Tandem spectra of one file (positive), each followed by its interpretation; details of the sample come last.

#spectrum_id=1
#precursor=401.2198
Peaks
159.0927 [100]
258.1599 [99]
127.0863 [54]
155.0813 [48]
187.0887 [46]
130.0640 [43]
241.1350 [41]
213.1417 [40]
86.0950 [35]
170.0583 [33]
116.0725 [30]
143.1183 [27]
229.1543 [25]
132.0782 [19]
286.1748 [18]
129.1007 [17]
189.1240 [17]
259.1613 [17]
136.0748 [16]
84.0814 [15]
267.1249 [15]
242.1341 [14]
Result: The ion is C21H29N4O4+. Retention 154 s.
Fragment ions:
- m/z 84.0814 C5H10N+
- m/z 127.0863 C6H11N2O+
- m/z 130.0640 C9H8N+
- m/z 136.0748 C8H10NO+
- m/z 143.1183 C7H15N2O+
- m/z 155.0813 C7H11N2O2+
- m/z 170.0583 C9H6N4+•
- m/z 189.1240 C8H17N2O3+
- m/z 229.1543 C11H21N2O3+
- m/z 258.1599 C15H20N3O+
- m/z 286.1748 C13H24N3O4+

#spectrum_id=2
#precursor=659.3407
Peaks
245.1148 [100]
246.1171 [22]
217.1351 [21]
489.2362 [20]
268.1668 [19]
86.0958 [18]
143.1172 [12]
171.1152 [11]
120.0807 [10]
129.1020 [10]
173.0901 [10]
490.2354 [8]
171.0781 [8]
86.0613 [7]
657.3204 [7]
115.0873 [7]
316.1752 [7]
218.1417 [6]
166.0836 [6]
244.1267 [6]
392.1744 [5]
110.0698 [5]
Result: Best ion formula, uncertain: C32H47N6O9+. Retention 154 s.
Possible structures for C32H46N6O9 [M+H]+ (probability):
- CC(NC(=O)C(N)C(C)C)C(=O)N1CCCC1C(=O)NC(Cc1ccccc1)C(=O)N1CCCC1C(=O)NC(CCC(=O)O)C(=O)O (0.34)
- not listed (0.66)
Fragment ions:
- m/z 86.0958 C5H12N+
- m/z 115.0873 C5H11N2O+
- m/z 120.0807 C8H10N+
- m/z 129.1020 C6H13N2O+
- m/z 143.1172 C7H15N2O+
- m/z 245.1148 C11H13N6O+
- m/z 489.2362 C29H33N2O5+

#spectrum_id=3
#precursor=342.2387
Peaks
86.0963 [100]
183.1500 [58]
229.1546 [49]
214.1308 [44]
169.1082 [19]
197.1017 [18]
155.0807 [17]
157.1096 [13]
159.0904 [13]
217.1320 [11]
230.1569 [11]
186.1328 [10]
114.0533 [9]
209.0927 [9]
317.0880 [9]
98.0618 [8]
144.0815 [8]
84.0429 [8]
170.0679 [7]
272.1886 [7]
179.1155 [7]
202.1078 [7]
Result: Ion C17H32N3O4+, likely [M+H]+ of C17H31N3O4; structure open. Retention 154 s.
Possible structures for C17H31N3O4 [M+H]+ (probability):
- diprotin A, CCC(C)C(N)C(=O)N1CCCC1C(=O)NC(C(=O)O)C(C)CC (0.22)
- Leu-Pro-Ile, CCC(C)C(NC(=O)C1CCCN1C(=O)C(N)CC(C)C)C(=O)O (0.07)
- Ile-Pro-Leu, CCC(C)C(N)C(=O)N1CCCC1C(=O)NC(CC(C)C)C(=O)O (0.05)
- not listed (0.66)
Fragment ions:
- m/z 86.0963 C5H12N+
- m/z 155.0807 C7H11N2O2+
- m/z 159.0904 C10H11N2+
- m/z 202.1078 C9H16NO4+
- m/z 229.1546 C11H21N2O3+

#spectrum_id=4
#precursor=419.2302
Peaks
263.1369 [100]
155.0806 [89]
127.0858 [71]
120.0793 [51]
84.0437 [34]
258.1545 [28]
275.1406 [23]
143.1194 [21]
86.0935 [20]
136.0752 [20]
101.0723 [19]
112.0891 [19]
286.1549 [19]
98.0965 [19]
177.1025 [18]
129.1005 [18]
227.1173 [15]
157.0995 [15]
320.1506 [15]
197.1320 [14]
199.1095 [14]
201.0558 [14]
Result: Best ion formula, uncertain: C21H31N4O5+. A better scan would help confirm this. Retention 155 s.

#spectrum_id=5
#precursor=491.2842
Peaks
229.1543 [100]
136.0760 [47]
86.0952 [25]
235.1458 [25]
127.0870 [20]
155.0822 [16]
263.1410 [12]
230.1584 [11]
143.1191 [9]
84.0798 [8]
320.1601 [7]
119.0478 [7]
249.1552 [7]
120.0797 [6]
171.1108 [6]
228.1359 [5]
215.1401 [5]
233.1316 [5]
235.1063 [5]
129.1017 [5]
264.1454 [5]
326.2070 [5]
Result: Ion C25H39N4O6+, likely [M+H]+ of C25H38N4O6; structure open. A better scan would help confirm this. Retention 156 s.
Possible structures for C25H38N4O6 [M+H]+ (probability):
- tyrosyl-l-valyl-l-prolyl-l-leucine, CC(C)CC(NC(=O)C1CCCN1C(=O)C(NC(=O)C(N)Cc1ccc(O)cc1)C(C)C)C(=O)O (0.18)
- CCC(C)C(NC(=O)C1CCCN1C(=O)C(NC(=O)C(N)Cc1ccc(O)cc1)C(C)C)C(=O)O (in silico) (0.03)
- not listed (0.79)
Fragment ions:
- m/z 84.0798 C5H10N+
- m/z 120.0797 C8H10N+
- m/z 127.0870 C6H11N2O+
- m/z 129.1017 C6H13N2O+
- m/z 136.0760 C8H10NO+
- m/z 229.1543 C11H21N2O3+
- m/z 233.1316 C18H17+
- m/z 235.1063 C12H15N2O3+
- m/z 249.1552 C9H21N4O4+
- m/z 263.1410 C17H17N3+•
- m/z 320.1601 C16H22N3O4+
- m/z 326.2070 C16H28N3O4+

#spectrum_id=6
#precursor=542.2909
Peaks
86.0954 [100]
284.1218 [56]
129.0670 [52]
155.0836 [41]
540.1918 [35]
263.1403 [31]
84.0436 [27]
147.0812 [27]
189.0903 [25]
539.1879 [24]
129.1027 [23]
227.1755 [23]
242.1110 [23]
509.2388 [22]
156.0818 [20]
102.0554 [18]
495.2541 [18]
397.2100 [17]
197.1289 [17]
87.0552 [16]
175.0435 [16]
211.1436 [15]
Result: Small ions: 129.1027 C6H13N2O+, 102.0554 C4H8NO2+, 87.0552 C3H7N2O+, 86.0954 C5H12N+, 84.0436 C4H6NO+. Often a marker: 86.0954 (leucine or isoleucine immonium), 84.0436 (glutamate or glutamine fragment); isomers are possible. Formula: undetermined. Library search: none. Retention 156 s.

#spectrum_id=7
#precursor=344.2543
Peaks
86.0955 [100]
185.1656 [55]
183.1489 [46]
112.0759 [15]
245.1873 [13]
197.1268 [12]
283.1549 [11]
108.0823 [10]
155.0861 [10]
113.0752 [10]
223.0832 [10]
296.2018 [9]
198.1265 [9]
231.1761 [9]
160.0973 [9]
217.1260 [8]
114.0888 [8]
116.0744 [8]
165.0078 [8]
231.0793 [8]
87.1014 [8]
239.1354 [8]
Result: Best ion formula, uncertain: C17H34N3O4+. Retention 158 s.
Fragment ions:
- m/z 86.0955 C5H12N+
- m/z 112.0759 C6H10NO+
- m/z 155.0861 C12H11+
- m/z 160.0973 C7H14NO3+
- m/z 183.1489 C10H19N2O+
- m/z 198.1265 C14H16N+
- m/z 245.1873 C15H23N3+•

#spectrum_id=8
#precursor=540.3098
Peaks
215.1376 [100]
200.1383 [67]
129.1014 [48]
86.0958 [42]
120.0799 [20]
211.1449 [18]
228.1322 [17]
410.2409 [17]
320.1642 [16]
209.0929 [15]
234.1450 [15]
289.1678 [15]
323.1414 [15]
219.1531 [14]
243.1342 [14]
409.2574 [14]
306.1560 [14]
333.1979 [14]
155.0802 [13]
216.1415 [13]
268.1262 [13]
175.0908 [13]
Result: Small ions: 120.0799 C8H10N+, 86.0958 C5H12N+. Often a marker: 120.0799 (phenylalanine immonium), 86.0958 (leucine or isoleucine immonium); isomers are possible. Formula: undetermined. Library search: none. Retention 159 s.

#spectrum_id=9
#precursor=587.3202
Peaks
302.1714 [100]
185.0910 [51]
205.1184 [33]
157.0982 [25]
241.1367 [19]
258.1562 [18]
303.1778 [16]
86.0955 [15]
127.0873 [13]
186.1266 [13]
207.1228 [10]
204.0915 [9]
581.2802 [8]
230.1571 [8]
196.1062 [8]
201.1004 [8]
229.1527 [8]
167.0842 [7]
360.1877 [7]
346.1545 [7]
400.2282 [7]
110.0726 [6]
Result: Ion C29H43N6O7+, likely [M+H]+ of C29H42N6O7; structure open. A better scan would help confirm this. Retention 160 s.
Fragment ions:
- m/z 86.0955 C5H12N+
- m/z 127.0873 C6H11N2O+
- m/z 167.0842 C13H11+
- m/z 185.0910 C8H13N2O3+
- m/z 186.1266 C13H16N+
- m/z 258.1562 C10H20N5O3+
- m/z 302.1714 C13H24N3O5+
- m/z 303.1778 C11H23N6O4+
- m/z 360.1877 C14H26N5O6+

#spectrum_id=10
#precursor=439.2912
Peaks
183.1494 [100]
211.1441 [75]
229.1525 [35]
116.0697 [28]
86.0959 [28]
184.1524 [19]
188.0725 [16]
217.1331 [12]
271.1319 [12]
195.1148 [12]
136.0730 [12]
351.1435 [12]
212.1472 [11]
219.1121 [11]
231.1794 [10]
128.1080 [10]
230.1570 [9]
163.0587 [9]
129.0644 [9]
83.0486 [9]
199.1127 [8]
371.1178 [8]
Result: Best ion formula, uncertain: C22H39N4O5+. Retention 161 s.
Possible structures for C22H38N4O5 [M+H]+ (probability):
- CC(C)CC(N)C(=O)N1CCCC1C(=O)N1CCCC1C(=O)NC(CC(C)C)C(=O)O (0.05)
- CCC(C)C(NC(=O)C1CCCN1)C(=O)NC(CC(C)C)C(=O)N1CCCC1C(=O)O (in silico) (0.04)
- CC(C)CC(NC(=O)C1CCCN1)C(=O)NC(CC(C)C)C(=O)N1CCCC1C(=O)O (in silico) (0.03)
- CCC(C)C(NC(=O)C1CCCN1)C(=O)NC(C(=O)N1CCCC1C(=O)O)C(C)CC (in silico) (0.03)
- not listed (0.85)
Fragment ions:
- m/z 83.0486 C5H7O+
- m/z 86.0959 C5H12N+
- m/z 116.0697 C5H10NO2+
- m/z 183.1494 C10H19N2O+
- m/z 211.1441 C11H19N2O2+
- m/z 217.1331 C13H17N2O+
- m/z 219.1121 C12H15N2O2+

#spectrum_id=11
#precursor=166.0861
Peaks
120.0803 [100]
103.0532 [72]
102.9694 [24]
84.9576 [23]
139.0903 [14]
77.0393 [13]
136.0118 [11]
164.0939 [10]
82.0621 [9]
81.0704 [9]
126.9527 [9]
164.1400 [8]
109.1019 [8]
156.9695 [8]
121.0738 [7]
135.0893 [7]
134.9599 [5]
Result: Ion C9H12NO2+, likely [M+H]+ of C9H11NO2; structure open. A better scan would help confirm this. Retention 162 s.
Possible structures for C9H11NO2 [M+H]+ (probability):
- Phenylalanine, NC(Cc1ccccc1)C(=O)O (0.25)
- not listed (0.75)
Fragment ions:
- m/z 77.0393 C6H5+
- m/z 81.0704 C6H9+
- m/z 103.0532 C8H7+
- m/z 120.0803 C8H10N+

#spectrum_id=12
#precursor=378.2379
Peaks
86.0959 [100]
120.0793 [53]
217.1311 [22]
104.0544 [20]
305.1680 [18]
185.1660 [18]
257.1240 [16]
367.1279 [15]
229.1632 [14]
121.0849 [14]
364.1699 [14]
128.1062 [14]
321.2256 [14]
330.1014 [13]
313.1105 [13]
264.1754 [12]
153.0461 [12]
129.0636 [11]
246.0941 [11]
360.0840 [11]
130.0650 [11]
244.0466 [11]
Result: Best ion formula, uncertain: C20H32N3O4+. Retention 162 s.

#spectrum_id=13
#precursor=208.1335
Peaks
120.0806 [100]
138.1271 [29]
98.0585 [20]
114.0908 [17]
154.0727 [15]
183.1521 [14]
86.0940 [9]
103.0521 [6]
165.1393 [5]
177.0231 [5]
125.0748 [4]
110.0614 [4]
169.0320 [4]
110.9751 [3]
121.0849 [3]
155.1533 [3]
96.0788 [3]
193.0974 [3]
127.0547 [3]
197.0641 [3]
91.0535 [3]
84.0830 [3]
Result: The ion is C12H18NO2+. A better scan would help confirm this. Retention 163 s.
Fragment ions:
- m/z 114.0908 C6H12NO+
- m/z 120.0806 C8H10N+
- m/z 138.1271 C9H16N+

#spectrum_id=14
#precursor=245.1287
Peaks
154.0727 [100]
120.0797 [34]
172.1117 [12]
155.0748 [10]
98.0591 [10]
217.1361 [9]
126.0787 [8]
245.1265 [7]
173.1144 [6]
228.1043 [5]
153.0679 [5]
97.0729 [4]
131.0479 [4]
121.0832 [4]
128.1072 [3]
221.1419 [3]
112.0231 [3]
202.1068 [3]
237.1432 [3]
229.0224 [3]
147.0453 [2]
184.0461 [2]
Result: [M+H]+ of C14H16N2O2; a weak lead is cyclo(L-Phe-D-Pro), O=C1NC(Cc2ccccc2)C(=O)N2CCCC12 or something close to it. A better scan would help confirm this. Retention 164 s.
Possible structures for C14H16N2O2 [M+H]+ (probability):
- cyclo(L-Phe-D-Pro), O=C1NC(Cc2ccccc2)C(=O)N2CCCC12 (0.52)
- not listed (0.48)
Fragment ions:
- m/z 98.0591 C5H8NO+
- m/z 120.0797 C8H10N+
- m/z 131.0479 C9H7O+
- m/z 154.0727 C7H10N2O2+•
- m/z 172.1117 C12H14N+
- m/z 245.1265 C14H17N2O2+ precursor

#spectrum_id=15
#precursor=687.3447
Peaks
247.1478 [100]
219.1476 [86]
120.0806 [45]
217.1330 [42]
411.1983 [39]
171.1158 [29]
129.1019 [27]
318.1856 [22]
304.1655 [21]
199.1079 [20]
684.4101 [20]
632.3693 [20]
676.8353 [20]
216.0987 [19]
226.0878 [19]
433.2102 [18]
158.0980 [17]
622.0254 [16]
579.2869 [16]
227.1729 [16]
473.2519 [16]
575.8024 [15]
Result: Small ions: 171.1158 C13H15+, 120.0806 C8H10N+. Often a marker: 120.0806 (phenylalanine immonium); isomers are possible. Formula: undetermined. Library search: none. Retention 165 s.

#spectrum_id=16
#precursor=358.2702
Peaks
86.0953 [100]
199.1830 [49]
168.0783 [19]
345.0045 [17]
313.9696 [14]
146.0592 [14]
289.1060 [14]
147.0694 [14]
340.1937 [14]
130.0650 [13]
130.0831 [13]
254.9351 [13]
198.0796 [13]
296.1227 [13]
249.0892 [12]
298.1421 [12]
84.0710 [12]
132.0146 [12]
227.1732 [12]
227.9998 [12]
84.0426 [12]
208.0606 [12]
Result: The ion is C18H36N3O4+. A better scan would help confirm this. Much of the strong signal is not assigned to this ion. Retention 165 s.

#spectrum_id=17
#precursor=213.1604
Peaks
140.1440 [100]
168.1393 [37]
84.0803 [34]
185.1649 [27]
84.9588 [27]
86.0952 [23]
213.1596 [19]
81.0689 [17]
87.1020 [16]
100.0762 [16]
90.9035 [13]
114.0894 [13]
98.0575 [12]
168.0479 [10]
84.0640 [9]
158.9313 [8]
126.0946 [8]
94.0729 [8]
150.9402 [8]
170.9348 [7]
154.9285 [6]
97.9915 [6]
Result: Best ion formula, uncertain: C11H21N2O2+. Retention 173 s.
Fragment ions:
- m/z 81.0689 C6H9+
- m/z 84.0803 C5H10N+
- m/z 100.0762 C5H10NO+
- m/z 140.1440 C9H18N+
- m/z 185.1649 C10H21N2O+
- m/z 213.1596 C11H21N2O2+ precursor

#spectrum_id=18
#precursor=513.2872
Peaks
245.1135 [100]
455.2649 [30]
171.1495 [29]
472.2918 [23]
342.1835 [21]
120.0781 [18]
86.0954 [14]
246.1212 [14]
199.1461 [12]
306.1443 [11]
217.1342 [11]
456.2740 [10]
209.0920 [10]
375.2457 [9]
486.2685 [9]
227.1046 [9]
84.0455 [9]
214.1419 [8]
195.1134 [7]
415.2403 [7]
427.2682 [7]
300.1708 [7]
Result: Small ions: 171.1495 C9H19N2O+, 86.0954 C5H12N+. Formula: undetermined. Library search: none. Retention 174 s.

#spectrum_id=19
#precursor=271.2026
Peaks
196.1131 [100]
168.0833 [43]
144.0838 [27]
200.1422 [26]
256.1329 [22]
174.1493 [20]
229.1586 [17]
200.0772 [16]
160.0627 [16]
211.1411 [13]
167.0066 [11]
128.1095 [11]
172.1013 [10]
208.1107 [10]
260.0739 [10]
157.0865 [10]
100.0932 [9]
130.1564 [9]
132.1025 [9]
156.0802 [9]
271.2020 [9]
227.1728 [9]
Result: Small ions: 174.1493 C9H20NO2+. Formula: undetermined. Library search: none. Retention 175 s.

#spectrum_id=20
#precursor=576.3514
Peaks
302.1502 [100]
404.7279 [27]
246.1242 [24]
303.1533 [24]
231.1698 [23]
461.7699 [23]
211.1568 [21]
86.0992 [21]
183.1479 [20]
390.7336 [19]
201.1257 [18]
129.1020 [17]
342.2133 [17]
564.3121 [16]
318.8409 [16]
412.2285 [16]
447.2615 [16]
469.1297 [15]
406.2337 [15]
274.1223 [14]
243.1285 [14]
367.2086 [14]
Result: Small ions: 129.1020 C6H13N2O+. Formula: undetermined. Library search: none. Retention 180 s.

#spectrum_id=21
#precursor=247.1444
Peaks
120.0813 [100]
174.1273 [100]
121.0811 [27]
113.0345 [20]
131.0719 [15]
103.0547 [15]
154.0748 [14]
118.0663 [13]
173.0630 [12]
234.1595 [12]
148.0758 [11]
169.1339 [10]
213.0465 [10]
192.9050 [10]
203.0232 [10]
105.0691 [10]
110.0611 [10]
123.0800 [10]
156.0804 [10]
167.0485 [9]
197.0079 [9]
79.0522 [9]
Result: Best ion formula, uncertain: C14H19N2O2+. Retention 182 s.
Fragment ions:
- m/z 103.0547 C8H7+
- m/z 105.0691 C8H9+
- m/z 113.0345 C4H5N2O2+
- m/z 120.0813 C8H10N+
- m/z 123.0800 C8H11O+
- m/z 131.0719 C9H9N+•
- m/z 148.0758 C9H10NO+
- m/z 156.0804 C11H10N+
- m/z 174.1273 C12H16N+

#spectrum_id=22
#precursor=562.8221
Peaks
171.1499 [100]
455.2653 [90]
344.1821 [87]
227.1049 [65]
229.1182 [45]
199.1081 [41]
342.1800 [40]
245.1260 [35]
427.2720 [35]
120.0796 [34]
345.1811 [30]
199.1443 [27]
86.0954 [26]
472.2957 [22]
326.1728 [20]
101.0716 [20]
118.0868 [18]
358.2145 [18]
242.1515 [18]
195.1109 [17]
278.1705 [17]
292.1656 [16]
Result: Small ions: 118.0868 C5H12NO2+, 101.0716 C4H9N2O+, 86.0954 C5H12N+. Often a marker: 86.0954 (leucine or isoleucine immonium); isomers are possible. Formula: undetermined. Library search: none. Retention 186 s.

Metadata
Organism: Enterococcus faecium
Instrument: maXis
Sample: time: 72 h anaerobic incubation; method: polar C18 reverse phase, positive ESI, maXis Q-ToF; medium: fecal culture medium with bile salts; extract: methanol; strain: Enterococcus faecium 503; material: bacterial culture
Dataset: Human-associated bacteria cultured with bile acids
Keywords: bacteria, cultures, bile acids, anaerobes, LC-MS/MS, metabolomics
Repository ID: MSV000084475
